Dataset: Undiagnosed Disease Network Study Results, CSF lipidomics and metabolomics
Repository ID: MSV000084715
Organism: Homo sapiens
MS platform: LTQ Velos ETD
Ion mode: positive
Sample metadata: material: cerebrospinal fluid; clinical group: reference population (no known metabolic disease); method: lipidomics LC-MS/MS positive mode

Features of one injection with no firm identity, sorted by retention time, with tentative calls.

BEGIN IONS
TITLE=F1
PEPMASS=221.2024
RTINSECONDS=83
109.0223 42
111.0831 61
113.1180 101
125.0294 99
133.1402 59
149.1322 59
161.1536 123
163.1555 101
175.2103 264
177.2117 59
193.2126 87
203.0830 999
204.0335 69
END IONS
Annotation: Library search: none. No confident formula. Low-mass fragments fit 149.1322 C11H17+.

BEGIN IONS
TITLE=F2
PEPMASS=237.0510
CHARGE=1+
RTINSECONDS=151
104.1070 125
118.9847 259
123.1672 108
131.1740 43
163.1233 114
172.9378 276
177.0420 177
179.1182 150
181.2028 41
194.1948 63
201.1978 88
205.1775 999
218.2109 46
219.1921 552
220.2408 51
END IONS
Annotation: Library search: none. No confident formula.

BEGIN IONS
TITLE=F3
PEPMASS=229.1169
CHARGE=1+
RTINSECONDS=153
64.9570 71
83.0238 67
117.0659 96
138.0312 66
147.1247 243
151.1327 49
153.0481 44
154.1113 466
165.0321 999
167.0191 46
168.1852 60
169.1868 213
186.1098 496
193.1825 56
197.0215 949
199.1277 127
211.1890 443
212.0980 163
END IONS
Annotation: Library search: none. No confident formula. Precursor loses HNCO to 186.1098. Low-mass fragments fit 147.1247 C5H15N4O+, 117.0659 C4H9N2O2+, 83.0238 C3H3N2O+.

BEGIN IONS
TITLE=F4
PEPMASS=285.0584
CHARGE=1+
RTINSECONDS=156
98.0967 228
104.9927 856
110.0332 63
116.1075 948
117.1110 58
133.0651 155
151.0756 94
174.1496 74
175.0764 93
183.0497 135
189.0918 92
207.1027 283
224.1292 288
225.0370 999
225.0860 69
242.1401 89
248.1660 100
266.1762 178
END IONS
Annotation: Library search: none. No confident formula. Precursor loses C2H4O2 to 225.0370.

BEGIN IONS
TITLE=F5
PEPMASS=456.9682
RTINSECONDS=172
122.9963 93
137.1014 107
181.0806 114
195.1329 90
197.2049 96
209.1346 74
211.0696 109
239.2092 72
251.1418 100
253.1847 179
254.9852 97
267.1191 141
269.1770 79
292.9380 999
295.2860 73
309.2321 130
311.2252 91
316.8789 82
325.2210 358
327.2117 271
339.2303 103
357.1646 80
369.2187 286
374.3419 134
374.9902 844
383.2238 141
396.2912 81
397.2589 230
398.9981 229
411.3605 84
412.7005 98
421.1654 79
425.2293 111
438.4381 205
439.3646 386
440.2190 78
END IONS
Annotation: Reads as inorganic or metal-containing ion. This scan alone may not settle the call.

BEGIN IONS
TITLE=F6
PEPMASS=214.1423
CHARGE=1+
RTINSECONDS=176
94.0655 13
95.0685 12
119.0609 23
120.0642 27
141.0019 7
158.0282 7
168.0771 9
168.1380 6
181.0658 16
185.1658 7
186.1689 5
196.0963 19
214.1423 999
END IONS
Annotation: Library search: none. No confident formula. Low-mass fragments fit 94.0655 C6H8N+.

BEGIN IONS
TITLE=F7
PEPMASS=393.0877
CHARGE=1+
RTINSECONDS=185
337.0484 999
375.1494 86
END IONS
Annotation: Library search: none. Candidate ion formulas, none certain: C16H17N4O6S+ (score 0.11, explains 53%).

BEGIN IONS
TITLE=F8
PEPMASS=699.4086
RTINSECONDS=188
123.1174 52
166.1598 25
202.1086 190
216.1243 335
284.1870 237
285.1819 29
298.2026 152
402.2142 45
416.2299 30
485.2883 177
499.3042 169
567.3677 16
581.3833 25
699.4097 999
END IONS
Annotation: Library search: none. No confident formula. Low-mass fragments fit 166.1598 C11H20N+, 123.1174 C9H15+.

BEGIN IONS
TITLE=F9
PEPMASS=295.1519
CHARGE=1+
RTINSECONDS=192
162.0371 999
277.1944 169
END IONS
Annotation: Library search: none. Candidate ion formulas, none certain: C12H27N2O2S2+ (score 0.22, explains 44%).

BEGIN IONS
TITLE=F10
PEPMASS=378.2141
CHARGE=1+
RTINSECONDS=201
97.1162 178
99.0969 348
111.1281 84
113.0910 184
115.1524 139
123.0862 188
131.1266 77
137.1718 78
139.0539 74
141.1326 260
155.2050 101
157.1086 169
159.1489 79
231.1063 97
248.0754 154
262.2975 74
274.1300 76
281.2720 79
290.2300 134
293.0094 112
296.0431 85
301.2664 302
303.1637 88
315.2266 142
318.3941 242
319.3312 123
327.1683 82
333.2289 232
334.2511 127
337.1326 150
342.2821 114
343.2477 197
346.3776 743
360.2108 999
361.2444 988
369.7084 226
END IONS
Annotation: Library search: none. No confident formula. Low-mass fragments fit 157.1086 C6H13N4O+.

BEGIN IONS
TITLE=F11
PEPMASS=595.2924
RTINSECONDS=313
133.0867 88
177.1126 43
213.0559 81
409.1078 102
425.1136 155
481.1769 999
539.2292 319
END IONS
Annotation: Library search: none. No confident formula. Precursor loses C4H8 to 539.2292. Low-mass fragments fit 133.0867 C6H13O3+.

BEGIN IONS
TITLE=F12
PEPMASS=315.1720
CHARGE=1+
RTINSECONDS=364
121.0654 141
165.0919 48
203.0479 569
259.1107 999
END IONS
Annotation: Likely formula C16H27O4P ([M+H]+, ion C16H28O4P+).
Annotated peaks: 121.0654 C8H9O+ | 203.0479 C8H12O4P+ | 259.1107 C12H20O4P+ (loss of C4H8)

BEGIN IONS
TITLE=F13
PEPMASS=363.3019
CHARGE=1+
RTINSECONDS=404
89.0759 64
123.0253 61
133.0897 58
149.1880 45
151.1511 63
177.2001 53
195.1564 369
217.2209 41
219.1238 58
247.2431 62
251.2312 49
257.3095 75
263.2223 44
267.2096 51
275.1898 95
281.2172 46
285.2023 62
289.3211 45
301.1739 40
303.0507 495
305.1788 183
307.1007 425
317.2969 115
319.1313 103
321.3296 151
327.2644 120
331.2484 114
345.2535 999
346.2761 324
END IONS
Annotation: Best ion formula, uncertain: C22H39N2O2+. This scan alone may not settle the call.

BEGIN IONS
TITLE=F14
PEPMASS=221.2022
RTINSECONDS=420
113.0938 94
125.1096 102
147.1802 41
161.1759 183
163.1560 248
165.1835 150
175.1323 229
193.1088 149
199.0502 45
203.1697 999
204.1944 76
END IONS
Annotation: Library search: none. No confident formula.

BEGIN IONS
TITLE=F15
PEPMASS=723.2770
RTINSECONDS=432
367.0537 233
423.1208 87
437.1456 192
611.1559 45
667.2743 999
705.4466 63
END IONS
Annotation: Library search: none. Candidate ion formulas, none certain: C37H48KO12+ (score 0.13, explains 87%).

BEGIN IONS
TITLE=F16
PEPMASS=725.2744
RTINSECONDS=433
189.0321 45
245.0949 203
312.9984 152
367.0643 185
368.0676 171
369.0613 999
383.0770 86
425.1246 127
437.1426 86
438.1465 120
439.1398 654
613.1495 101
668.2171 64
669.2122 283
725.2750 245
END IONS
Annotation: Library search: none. Candidate ion formulas, none certain: C28H45N4O18+ (score 0.08, explains 100%). Precursor loses C4H8 to 669.2122.
